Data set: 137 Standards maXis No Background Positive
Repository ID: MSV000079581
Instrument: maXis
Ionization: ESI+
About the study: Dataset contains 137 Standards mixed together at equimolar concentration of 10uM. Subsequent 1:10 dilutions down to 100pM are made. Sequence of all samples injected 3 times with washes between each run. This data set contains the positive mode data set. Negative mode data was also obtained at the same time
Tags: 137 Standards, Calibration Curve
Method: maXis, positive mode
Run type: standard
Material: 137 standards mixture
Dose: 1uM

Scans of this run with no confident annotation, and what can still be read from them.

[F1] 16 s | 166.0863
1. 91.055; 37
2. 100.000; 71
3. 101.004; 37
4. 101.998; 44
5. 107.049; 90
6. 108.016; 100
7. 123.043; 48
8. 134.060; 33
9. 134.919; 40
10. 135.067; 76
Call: The ion is C9H12NO2+. A better scan would help confirm this.

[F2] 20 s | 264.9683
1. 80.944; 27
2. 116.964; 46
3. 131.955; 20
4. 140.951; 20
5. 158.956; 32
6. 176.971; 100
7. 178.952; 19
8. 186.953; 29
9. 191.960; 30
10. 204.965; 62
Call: Reads as inorganic or metal-containing ion. Confidence 0.65.

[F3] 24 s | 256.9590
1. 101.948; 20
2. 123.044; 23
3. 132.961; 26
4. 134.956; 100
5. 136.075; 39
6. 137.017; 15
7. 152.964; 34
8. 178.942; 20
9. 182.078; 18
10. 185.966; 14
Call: Reads as inorganic or metal-containing ion. Confidence 0.65.

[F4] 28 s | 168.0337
1. 96.986; 18 C3HN2S+ loss of C2H5N3
2. 99.999; 47
3. 101.004; 17
4. 101.997; 16
5. 107.034; 19 C4H3N4+ loss of CH3NS
6. 108.015; 52
7. 126.010; 33
8. 134.046; 43 C5H4N5+ loss of H2S
9. 151.007; 100 C5H3N4S+ loss of NH3
10. 152.012; 15
Call: Ion formula probably C5H6N5S+. This spectrum alone may not be enough to confirm it. Confidence 0.67.
Chance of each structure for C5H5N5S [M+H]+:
6-Thioguanine, Nc1nc(=S)c2[nH]cnc2[nH]1: 0.54
something else: 0.46

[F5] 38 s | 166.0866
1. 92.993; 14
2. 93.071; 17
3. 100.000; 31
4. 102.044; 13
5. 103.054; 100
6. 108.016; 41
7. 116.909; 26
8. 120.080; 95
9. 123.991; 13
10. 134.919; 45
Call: Likely formula C9H11NO2 ([M+H]+, ion C9H12NO2+). Some main peaks are unassigned, so the spectrum may be mixed.

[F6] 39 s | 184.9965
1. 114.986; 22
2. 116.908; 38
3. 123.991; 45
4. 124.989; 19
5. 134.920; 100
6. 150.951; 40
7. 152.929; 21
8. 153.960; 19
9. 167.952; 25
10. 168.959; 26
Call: Reads as inorganic or metal-containing ion. Confidence 0.80.

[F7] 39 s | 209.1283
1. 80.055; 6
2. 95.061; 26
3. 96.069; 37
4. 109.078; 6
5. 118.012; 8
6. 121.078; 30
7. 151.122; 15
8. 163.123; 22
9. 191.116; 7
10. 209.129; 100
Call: The ion is C11H17N2O2+.

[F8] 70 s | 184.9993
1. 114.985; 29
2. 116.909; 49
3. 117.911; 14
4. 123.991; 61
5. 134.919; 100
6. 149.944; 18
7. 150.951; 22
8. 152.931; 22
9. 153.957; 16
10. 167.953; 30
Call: Reads as inorganic or metal-containing ion. Confidence 0.65.

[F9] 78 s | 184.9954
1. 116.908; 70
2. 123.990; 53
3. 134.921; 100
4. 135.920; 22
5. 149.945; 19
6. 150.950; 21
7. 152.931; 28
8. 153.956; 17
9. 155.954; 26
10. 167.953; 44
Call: Reads as inorganic or metal-containing ion. Confidence 0.80.

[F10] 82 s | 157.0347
1. 50.898; 5
2. 79.021; 100 C2H7OS+ loss of C2H6OS
3. 79.063; 5
4. 80.024; 16
5. 81.020; 5
6. 106.992; 4
7. 108.994; 5
8. 116.005; 10
9. 118.001; 6
10. 125.015; 5
Call: Ion formula probably C4H13O2S2+. This spectrum alone may not be enough to confirm it. Confidence 0.80.

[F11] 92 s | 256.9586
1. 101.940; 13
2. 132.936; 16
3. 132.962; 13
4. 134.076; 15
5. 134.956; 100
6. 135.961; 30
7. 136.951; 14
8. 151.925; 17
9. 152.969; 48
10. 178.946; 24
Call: Reads as inorganic or metal-containing ion. Confidence 0.65.

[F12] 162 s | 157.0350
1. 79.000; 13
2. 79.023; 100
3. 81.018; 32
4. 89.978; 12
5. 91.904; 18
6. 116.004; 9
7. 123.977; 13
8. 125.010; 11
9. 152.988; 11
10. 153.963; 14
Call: Ion formula probably C4H13O2S2+. This spectrum alone may not be enough to confirm it. Some main peaks are unassigned, so the spectrum may be mixed.

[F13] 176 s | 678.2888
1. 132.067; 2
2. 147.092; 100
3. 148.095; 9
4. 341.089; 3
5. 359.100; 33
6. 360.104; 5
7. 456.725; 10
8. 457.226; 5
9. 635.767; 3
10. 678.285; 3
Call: Low-mass fragments fit 147.092 C9H11N2+. Ranked ion formulas (unconfirmed): C36H41N5NaO7+ 0.09. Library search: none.

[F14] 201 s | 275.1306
1. 167.073; 35 C12H9N+•
2. 168.077; 5
3. 180.081; 3
4. 195.103; 3
5. 201.033; 6
6. 202.042; 9 C12H9ClN+ loss of C4H11N
7. 230.073; 100 C14H13ClN+ loss of C2H7N
8. 231.076; 17
9. 232.070; 28
10. 233.073; 3
Call: Likely chlorpheniramine, CN(C)CCC(c1ccc(Cl)cc1)c1ccccn1 (C16H19ClN2, [M+H]+). Class: Pyridines and derivatives. Confidence 0.88.
Chance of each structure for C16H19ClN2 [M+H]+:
chlorpheniramine, CN(C)CCC(c1ccc(Cl)cc1)c1ccccn1: 0.88
something else: 0.12

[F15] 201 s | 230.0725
1. 135.070; 9
2. 167.072; 90 C12H9N+•
3. 168.077; 13
4. 170.958; 11
5. 194.097; 14 C14H12N+ loss of HCl
6. 201.033; 11 C12H8ClN+•
7. 202.039; 18
8. 203.030; 12
9. 228.057; 9
10. 230.072; 100 C14H13ClN+ (precursor)
Call: The ion is C14H13ClN+. A better scan would help confirm this. Confidence 0.98.
Chance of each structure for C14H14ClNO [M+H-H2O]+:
3-(4-chlorophenyl)-3-pyridin-2-ylpropan-1-ol, OCCC(c1ccc(Cl)cc1)c1ccccn1: 0.17
something else: 0.83

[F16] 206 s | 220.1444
1. 104.050; 15 C7H6N+ loss of C5H12N2O
2. 106.064; 15 C7H8N+ loss of C5H10N2O
3. 118.051; 16
4. 130.029; 13
5. 133.075; 19 C8H9N2+ loss of C4H9NO
6. 134.094; 12
7. 135.091; 21 C8H11N2+ loss of C4H7NO
8. 160.086; 11 C9H10N3+ loss of C3H8O
9. 161.071; 100 C9H9N2O+ loss of C3H9N
10. 178.098; 12
Call: Ion formula probably C12H18N3O+. This spectrum alone may not be enough to confirm it. Confidence 0.79.
Chance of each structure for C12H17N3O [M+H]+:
4-[(methylhydrazinylidene)methyl]-N-propan-2-ylbenzamide, CNN=Cc1ccc(C(=O)NC(C)C)cc1: 0.35
something else: 0.65

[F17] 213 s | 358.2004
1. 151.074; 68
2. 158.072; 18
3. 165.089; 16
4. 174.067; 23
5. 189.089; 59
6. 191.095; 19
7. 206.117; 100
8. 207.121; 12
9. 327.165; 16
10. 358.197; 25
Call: The ion is C21H28NO4+.

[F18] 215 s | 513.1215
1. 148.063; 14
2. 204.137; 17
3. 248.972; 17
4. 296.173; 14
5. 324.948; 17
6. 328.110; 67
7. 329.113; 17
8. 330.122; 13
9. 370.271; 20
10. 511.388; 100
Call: Ion formula probably C22H26N4NaO5S2+. Another ion of the same compound would help confirm this.

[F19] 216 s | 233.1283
1. 130.065; 18 C9H8N+ loss of C4H9NO2
2. 131.072; 34 C9H9N+•
3. 142.064; 4 C10H8N+ loss of C3H9NO2
4. 143.073; 29 C10H9N+•
5. 144.078; 8
6. 159.068; 68 C10H9NO+•
7. 160.070; 7
8. 173.084; 5
9. 174.091; 100 C11H12NO+ loss of C2H5NO
10. 175.095; 14
Call: Tentatively Melatonin, COc1ccc2[nH]cc(CCNC(C)=O)c2c1 or a related isomer (C13H16N2O2, [M+H]+). Class: Indoles and derivatives. Confidence 0.58.
Chance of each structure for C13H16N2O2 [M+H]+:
Melatonin, COc1ccc2[nH]cc(CCNC(C)=O)c2c1: 0.37
something else: 0.63

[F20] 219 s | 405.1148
1. 122.059; 7 C7H8NO+
2. 160.042; 14 C9H5FN2+•
3. 217.060; 9 C11H9N2O3+ loss of C8H7F3N2
4. 316.073; 7
5. 344.100; 27 C18H13F3N3O+ loss of CH3NO2
6. 345.103; 12
7. 349.085; 13
8. 387.105; 44 C19H14F3N4O2+ loss of H2O
9. 388.106; 9
10. 405.116; 100 C19H16F3N4O3+ (precursor)
Call: Tosufloxacin, NC1CCN(c2nc3c(cc2F)c(=O)c(C(=O)O)cn3-c2ccc(F)cc2F)C1; C19H15F3N4O3, [M+H]+. No standard was run. Class: Diazanaphthalenes. A better scan would help confirm this. Confidence 0.90.
Chance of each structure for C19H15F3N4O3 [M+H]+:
Tosufloxacin, NC1CCN(c2nc3c(cc2F)c(=O)c(C(=O)O)cn3-c2ccc(F)cc2F)C1: 0.90
something else: 0.10

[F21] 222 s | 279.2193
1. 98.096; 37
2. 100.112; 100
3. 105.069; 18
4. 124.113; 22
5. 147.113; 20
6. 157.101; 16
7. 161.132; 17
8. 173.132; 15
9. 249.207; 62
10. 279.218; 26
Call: Low-mass fragments fit 100.112 C6H14N+. No confident formula. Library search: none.

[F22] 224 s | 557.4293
1. 98.095; 2 C6H12N+
2. 100.112; 22 C6H14N+
3. 338.283; 9 C24H36N+
4. 339.288; 4
5. 356.293; 16 C24H38NO+
6. 357.296; 3
7. 398.305; 10 C26H40NO2+ loss of C8H17NO2
8. 416.314; 4
9. 497.410; 5 C32H53N2O2+ loss of C2H4O2
10. 557.430; 100 C34H57N2O4+ (precursor)
Call: [M]+ of C34H57N2O4; best candidate, uncertain: Vecuronium, CC(=O)OC1CC2CCC3C(CCC4(C)C3CC([N+]3(C)CCCCC3)C4OC(C)=O)C2(C)CC1N1CCCCC1. Class: Steroids and steroid derivatives. Confidence 0.61.
Chance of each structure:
Vecuronium, CC(=O)OC1CC2CCC3C(CCC4(C)C3CC([N+]3(C)CCCCC3)C4OC(C)=O)C2(C)CC1N1CCCCC1 as [M]+: 0.61
CC(=O)OC1CC2CCC3C(CCC4(C)C3CC(N3CCCCCC3)C4OC(C)=O)C2(C)CC1N1CCCCC1 as [M+H]+: 0.08
something else: 0.31

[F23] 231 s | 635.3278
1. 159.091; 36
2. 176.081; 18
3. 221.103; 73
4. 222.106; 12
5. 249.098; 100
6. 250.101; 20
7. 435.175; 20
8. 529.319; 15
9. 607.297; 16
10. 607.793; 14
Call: Losses from the precursor: C2H4 to 607.297. Low-mass fragments fit 159.091 C10H11N2+. No confident formula. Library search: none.

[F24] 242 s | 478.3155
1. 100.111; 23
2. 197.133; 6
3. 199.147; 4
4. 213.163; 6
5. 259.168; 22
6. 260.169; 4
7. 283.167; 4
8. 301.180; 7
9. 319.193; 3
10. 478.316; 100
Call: Low-mass fragments fit 100.111 C6H14N+. No confident formula. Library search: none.

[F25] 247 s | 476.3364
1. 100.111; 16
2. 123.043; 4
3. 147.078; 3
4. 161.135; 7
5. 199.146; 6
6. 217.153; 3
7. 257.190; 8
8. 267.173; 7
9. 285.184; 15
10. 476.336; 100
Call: Ion formula probably C28H46NO5+.

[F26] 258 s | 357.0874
1. 91.057; 12 C4H11S+
2. 160.040; 16 C4H11NNaO2S+ loss of C12H7NO2
3. 182.024; 100
4. 198.053; 80 C10H9NNaO2+ loss of C6H9NO2S
5. 199.056; 17
6. 253.135; 18
7. 275.174; 11
8. 313.093; 12
9. 355.281; 16
10. 357.084; 11 C16H18N2NaO4S+ (precursor)
Call: Tentatively Penicillin G, CC1(C)SC2C(NC(=O)Cc3ccccc3)C(=O)N2C1C(=O)O or a related isomer (C16H18N2O4S, [M+Na]+). Class: Peptidomimetics. Confidence 0.58.
Chance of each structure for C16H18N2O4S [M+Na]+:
Penicillin G, CC1(C)SC2C(NC(=O)Cc3ccccc3)C(=O)N2C1C(=O)O: 0.58
Cc1ccc(C(=O)NC2C(=O)N3C2SC(C)(C)C3C(=O)O)cc1: 0.07
something else: 0.35

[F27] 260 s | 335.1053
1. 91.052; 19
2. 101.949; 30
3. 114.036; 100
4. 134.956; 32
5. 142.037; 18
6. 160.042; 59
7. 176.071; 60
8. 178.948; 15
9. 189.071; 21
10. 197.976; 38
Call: Tentatively Penicillin G, CC1(C)SC2C(NC(=O)Cc3ccccc3)C(=O)N2C1C(=O)O or a related isomer (C16H18N2O4S, [M+H]+).

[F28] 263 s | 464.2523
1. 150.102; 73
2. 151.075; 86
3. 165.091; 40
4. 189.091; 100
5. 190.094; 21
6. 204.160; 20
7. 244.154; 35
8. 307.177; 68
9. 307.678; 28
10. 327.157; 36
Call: Low-mass fragments fit 151.075 C9H11O2+, 150.102 C8H12N3+. No confident formula. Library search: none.

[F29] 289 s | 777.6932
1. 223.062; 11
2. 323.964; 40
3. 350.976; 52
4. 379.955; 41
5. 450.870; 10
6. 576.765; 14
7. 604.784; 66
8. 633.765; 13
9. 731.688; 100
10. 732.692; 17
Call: The ion is C47H94NaO6+. Some main peaks are unassigned, so the spectrum may be mixed.

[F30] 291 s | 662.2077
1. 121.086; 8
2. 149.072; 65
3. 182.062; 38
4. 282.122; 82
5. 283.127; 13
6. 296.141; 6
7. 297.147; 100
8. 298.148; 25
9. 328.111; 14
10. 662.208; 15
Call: Low-mass fragments fit 121.086 C5H13O3+. No confident formula. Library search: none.
